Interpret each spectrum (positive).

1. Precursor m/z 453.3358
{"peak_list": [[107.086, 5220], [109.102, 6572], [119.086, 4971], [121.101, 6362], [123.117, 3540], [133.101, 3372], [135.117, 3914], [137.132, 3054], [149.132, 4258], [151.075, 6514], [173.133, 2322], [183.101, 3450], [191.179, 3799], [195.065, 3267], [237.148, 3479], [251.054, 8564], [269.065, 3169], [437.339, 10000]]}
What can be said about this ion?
Small ions: 173.133 C13H17+, 149.132 C11H17+, 137.132 C10H17+, 135.117 C10H15+, 133.101 C10H13+, 123.117 C9H15+, 119.086 C9H11+, 109.102 C8H13+, 107.086 C8H11+. Elutes at 7.1 min.

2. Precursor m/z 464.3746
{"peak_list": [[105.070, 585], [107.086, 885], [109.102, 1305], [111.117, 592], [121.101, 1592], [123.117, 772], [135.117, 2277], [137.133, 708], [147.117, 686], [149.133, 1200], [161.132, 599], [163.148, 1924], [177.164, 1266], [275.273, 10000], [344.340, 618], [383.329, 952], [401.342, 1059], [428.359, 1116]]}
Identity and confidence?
Small ions: 163.148 C12H19+, 161.132 C12H17+, 149.133 C11H17+, 147.117 C11H15+, 137.133 C10H17+, 135.117 C10H15+, 123.117 C9H15+, 111.117 C8H15+, 109.102 C8H13+, 107.086 C8H11+, 105.070 C8H9+. Elutes at 7.1 min.

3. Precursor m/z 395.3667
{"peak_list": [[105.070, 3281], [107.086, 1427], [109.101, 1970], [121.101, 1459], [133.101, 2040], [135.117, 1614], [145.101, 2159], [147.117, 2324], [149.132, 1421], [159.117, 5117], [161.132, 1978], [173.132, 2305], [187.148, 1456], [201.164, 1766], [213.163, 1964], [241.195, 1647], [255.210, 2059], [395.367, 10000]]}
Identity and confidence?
Small ions: 173.132 C13H17+, 161.132 C12H17+, 159.117 C12H15+, 149.132 C11H17+, 147.117 C11H15+, 145.101 C11H13+, 135.117 C10H15+, 133.101 C10H13+, 109.101 C8H13+, 107.086 C8H11+, 105.070 C8H9+. Elutes at 7.1 min.

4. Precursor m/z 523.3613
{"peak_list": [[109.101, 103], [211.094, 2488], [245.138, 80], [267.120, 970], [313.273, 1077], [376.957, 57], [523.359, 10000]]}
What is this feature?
Not annotated. Elutes at 7.1 min.

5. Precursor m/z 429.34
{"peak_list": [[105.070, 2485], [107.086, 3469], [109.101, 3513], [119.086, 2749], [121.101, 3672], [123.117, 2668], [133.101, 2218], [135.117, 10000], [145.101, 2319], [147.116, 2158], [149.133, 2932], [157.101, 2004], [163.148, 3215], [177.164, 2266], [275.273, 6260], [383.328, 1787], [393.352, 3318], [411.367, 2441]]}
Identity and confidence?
Small ions: 163.148 C12H19+, 157.101 C12H13+, 149.133 C11H17+, 147.116 C11H15+, 145.101 C11H13+, 135.117 C10H15+, 133.101 C10H13+, 123.117 C9H15+, 119.086 C9H11+, 109.101 C8H13+, 107.086 C8H11+, 105.070 C8H9+. Elutes at 7.1 min.

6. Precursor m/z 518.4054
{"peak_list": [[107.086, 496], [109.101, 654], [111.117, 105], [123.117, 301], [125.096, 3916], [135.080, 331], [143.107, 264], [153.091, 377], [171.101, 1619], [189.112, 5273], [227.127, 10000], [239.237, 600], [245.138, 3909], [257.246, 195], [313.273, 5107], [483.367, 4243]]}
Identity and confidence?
Small ions: 171.101 C9H15O3+, 125.096 C8H13O+, 109.101 C8H13+. Elutes at 7.1 min.

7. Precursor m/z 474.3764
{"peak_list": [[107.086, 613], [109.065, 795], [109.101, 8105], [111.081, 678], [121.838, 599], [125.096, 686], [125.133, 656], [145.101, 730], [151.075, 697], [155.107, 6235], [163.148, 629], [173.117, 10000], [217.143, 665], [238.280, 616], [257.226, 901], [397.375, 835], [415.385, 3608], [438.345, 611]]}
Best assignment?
Small ions: 173.117 C9H17O3+, 163.148 C12H19+, 155.107 C9H15O2+, 145.101 C11H13+, 125.133 C9H17+, 125.096 C8H13O+, 111.081 C7H11O+, 109.101 C8H13+, 109.065 C7H9O+, 107.086 C8H11+. Elutes at 7.1 min.

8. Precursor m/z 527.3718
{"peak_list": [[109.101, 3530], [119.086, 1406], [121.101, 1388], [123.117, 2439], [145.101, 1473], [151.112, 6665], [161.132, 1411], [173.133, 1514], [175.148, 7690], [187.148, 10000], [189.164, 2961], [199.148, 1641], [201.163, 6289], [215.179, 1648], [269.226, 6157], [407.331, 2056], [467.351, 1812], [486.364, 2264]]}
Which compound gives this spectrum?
Small ions: 173.133 C13H17+, 161.132 C12H17+, 151.112 C10H15O+, 145.101 C11H13+, 123.117 C9H15+, 119.086 C9H11+, 109.101 C8H13+. Elutes at 7.1 min.

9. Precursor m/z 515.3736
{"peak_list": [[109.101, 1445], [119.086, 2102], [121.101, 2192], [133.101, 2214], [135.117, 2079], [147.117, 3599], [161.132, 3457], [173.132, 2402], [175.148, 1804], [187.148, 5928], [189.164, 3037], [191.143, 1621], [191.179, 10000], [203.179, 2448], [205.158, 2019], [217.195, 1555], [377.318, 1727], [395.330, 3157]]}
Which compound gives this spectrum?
Small ions: 173.132 C13H17+, 161.132 C12H17+, 147.117 C11H15+, 135.117 C10H15+, 133.101 C10H13+, 119.086 C9H11+, 109.101 C8H13+. Elutes at 7.2 min.

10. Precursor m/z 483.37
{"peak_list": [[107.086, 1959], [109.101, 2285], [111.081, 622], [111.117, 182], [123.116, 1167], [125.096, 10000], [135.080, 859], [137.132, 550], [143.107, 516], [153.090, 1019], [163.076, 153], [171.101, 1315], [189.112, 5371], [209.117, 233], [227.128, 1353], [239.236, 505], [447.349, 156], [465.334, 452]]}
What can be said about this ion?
Small ions: 171.101 C9H15O3+, 143.107 C8H15O2+, 137.132 C10H17+, 125.096 C8H13O+, 123.116 C9H15+, 111.081 C7H11O+, 109.101 C8H13+, 107.086 C8H11+. Elutes at 7.2 min.

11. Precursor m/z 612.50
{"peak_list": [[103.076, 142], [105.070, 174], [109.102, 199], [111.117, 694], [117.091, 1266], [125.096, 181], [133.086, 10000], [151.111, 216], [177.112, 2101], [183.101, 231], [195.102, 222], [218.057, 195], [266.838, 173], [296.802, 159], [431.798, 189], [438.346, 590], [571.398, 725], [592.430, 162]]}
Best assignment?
Small ions: 133.086 C6H13O3+, 117.091 C6H13O2+, 111.117 C8H15+. Elutes at 7.2 min.

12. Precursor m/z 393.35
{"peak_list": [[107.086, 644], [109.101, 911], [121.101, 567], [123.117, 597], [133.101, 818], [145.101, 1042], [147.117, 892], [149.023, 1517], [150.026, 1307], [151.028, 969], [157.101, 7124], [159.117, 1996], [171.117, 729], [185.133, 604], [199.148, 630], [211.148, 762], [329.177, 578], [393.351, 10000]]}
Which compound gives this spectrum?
Small ions: 171.117 C13H15+, 159.117 C12H15+, 157.101 C12H13+, 147.117 C11H15+, 145.101 C11H13+, 133.101 C10H13+, 123.117 C9H15+, 109.101 C8H13+. Elutes at 7.2 min.

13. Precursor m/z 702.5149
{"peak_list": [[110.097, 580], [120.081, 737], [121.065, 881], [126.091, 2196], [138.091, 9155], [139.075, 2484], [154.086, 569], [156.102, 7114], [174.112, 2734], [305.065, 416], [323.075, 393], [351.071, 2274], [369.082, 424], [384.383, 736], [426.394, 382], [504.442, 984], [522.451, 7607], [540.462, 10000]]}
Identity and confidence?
Small ions: 174.112 C8H16NO3+, 156.102 C8H14NO2+, 154.086 C8H12NO2+, 138.091 C8H12NO+, 126.091 C7H12NO+, 121.065 C8H9O+, 120.081 C8H10N+, 110.097 C7H12N+. Elutes at 7.2 min.

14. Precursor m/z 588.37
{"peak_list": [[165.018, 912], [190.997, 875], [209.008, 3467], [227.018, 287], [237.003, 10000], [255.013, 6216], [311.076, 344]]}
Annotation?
Unknown. Elutes at 7.2 min.

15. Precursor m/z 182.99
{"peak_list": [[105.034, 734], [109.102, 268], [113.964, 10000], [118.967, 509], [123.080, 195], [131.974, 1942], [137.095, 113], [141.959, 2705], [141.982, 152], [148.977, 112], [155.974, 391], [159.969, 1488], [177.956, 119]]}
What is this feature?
Reads as inorganic or metal-containing ion. Confidence 0.80. Elutes at 7.2 min.

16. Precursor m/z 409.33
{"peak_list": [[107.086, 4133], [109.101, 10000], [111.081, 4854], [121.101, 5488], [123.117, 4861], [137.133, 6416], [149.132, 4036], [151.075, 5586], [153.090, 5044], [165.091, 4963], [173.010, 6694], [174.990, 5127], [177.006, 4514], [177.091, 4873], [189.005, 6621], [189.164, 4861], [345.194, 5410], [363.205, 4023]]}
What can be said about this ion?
Small ions: 149.132 C11H17+, 137.133 C10H17+, 123.117 C9H15+, 111.081 C7H11O+, 109.101 C8H13+, 107.086 C8H11+. Elutes at 7.2 min.

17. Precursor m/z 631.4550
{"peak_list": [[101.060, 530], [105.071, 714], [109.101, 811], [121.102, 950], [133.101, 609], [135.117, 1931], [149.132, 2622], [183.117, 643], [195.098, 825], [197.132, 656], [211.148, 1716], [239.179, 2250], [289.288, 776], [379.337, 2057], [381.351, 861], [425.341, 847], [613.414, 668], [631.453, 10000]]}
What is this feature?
Small ions: 149.132 C11H17+, 135.117 C10H15+, 133.101 C10H13+, 109.101 C8H13+. Elutes at 7.2 min.

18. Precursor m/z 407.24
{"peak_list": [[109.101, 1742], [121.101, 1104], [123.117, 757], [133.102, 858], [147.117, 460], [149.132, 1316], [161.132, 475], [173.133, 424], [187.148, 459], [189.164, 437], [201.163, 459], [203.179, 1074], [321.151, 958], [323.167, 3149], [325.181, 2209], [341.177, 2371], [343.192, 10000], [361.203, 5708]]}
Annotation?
Small ions: 149.132 C11H17+, 133.102 C10H13+, 123.117 C9H15+, 109.101 C8H13+. Elutes at 7.2 min.

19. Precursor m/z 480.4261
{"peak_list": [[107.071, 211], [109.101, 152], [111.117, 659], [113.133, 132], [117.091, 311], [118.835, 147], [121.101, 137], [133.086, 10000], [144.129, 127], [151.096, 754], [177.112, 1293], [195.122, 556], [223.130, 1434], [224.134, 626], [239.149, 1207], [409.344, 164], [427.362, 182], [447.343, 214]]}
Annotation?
Small ions: 133.086 C6H13O3+, 111.117 C8H15+. Elutes at 7.2 min.

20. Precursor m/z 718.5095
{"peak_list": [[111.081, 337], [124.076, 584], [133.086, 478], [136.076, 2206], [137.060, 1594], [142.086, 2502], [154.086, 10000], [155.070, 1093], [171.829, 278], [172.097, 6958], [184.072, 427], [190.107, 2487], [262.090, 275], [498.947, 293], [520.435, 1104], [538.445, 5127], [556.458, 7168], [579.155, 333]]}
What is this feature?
Small ions: 172.097 C8H14NO3+, 155.070 C8H11O3+, 154.086 C8H12NO2+, 136.076 C8H10NO+, 124.076 C7H10NO+. Elutes at 7.2 min.

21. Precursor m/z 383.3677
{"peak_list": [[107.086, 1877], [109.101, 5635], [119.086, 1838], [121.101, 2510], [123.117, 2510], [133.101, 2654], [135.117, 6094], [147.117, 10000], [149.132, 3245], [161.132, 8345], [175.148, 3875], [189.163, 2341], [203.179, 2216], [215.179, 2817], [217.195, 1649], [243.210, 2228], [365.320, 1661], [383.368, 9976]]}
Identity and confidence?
Small ions: 161.132 C12H17+, 149.132 C11H17+, 147.117 C11H15+, 135.117 C10H15+, 133.101 C10H13+, 123.117 C9H15+, 119.086 C9H11+, 109.101 C8H13+, 107.086 C8H11+. Elutes at 7.3 min.

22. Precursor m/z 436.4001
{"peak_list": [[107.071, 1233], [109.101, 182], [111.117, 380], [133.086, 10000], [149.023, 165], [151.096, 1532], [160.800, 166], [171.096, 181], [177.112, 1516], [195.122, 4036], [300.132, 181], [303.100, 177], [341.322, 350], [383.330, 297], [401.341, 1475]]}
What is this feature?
Small ions: 133.086 C6H13O3+, 107.071 C4H11O3+. Elutes at 7.3 min.

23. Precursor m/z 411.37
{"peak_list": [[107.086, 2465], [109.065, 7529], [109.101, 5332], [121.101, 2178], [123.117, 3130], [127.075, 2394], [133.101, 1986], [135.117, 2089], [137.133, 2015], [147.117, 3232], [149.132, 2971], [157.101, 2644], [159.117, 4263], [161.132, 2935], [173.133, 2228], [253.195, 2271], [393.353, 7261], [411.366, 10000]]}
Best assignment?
Small ions: 173.133 C13H17+, 161.132 C12H17+, 159.117 C12H15+, 157.101 C12H13+, 149.132 C11H17+, 147.117 C11H15+, 137.133 C10H17+, 135.117 C10H15+, 133.101 C10H13+, 127.075 C7H11O2+, 123.117 C9H15+, 109.101 C8H13+, 109.065 C7H9O+, 107.086 C8H11+. Elutes at 7.3 min.

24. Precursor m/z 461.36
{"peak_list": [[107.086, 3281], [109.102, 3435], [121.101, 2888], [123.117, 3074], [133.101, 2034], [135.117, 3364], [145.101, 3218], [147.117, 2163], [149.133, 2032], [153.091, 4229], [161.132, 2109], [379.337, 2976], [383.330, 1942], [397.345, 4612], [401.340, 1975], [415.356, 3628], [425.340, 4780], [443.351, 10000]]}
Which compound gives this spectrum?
Small ions: 161.132 C12H17+, 149.133 C11H17+, 147.117 C11H15+, 145.101 C11H13+, 135.117 C10H15+, 133.101 C10H13+, 123.117 C9H15+, 109.102 C8H13+, 107.086 C8H11+. Elutes at 7.3 min.

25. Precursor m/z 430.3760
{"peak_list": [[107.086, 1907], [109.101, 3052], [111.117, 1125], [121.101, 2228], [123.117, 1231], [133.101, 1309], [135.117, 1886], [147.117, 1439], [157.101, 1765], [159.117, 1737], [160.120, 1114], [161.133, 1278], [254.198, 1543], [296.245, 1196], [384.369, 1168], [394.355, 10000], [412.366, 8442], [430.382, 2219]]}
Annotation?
The ion is C29H49O2+. What was isolated is the M+1 isotope of that ion. Elutes at 7.3 min.

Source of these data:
The study covers: Homo sapiens, Felis catus
Instrument: qExactive
This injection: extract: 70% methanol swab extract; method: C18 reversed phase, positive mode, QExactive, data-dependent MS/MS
Project: Fermentation Festival Samples GNPS
Keywords: Fermentation
Accession: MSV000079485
